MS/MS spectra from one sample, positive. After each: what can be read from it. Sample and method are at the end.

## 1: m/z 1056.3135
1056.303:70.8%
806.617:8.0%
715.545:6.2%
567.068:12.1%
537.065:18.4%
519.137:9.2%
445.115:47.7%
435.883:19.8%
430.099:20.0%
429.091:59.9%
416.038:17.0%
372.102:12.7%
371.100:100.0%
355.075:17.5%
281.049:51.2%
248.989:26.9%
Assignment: Likely siloxane background ion. Retention time: 7.0 min.

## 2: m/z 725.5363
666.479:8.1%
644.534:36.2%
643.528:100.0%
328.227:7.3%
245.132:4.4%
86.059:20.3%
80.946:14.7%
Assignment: Low-mass fragments fit 86.059 C4H8NO+. Candidate ion formulas, none certain: C40H73N2O9+ (88% of fragment height). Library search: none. Retention time: 7.0 min.

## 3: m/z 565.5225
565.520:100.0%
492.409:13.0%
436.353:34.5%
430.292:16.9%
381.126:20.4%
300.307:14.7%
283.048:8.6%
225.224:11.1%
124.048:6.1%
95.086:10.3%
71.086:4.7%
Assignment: Ion formula probably C36H69O4+. A better scan would help confirm this. Retention time: 7.0 min.

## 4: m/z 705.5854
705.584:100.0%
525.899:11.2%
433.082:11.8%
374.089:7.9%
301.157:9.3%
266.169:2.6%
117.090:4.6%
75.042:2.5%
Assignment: Ion formula probably C42H82KO5+. This ion alone may not settle the call. Retention time: 7.1 min.

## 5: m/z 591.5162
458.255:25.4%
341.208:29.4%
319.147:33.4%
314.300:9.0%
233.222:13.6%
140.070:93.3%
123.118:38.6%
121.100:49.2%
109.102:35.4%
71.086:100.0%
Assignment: Low-mass fragments fit 123.118 C9H15+, 121.100 C9H13+, 109.102 C8H13+, 71.086 C5H11+. Candidate ion formulas, none certain: C36H67N2O4+ (78% of fragment height). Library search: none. Retention time: 7.1 min.

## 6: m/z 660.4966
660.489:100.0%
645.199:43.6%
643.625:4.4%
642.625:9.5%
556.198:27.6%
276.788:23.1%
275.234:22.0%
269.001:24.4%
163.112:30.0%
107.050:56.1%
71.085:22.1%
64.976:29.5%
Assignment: Low-mass fragments fit 163.112 C11H15O+, 107.050 C7H7O+, 71.085 C5H11+. Formula: undetermined. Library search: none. Retention time: 7.1 min.

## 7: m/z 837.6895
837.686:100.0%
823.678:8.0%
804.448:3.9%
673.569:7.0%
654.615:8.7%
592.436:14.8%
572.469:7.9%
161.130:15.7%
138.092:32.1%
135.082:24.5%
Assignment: A weak lead: SM 42:1;O2, C47H95N2O6P, [M+Na]+. A better scan would help confirm this. Retention time: 7.3 min.

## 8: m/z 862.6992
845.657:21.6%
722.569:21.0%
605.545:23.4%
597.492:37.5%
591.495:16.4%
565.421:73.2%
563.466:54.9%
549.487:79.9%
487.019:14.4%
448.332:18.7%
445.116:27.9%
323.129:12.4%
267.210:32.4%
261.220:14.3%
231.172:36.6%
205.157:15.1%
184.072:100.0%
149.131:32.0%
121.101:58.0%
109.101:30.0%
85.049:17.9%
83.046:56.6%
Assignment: Low-mass fragments fit 121.101 C9H13+, 109.101 C8H13+. Formula: undetermined. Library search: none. Retention time: 7.3 min.

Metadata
MS platform: 6560 Q-TOF LC/MS
Study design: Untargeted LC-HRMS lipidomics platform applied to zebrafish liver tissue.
Sample: run type: pooled QC
Study: Lipidomics of zebrafish liver tissues
Repository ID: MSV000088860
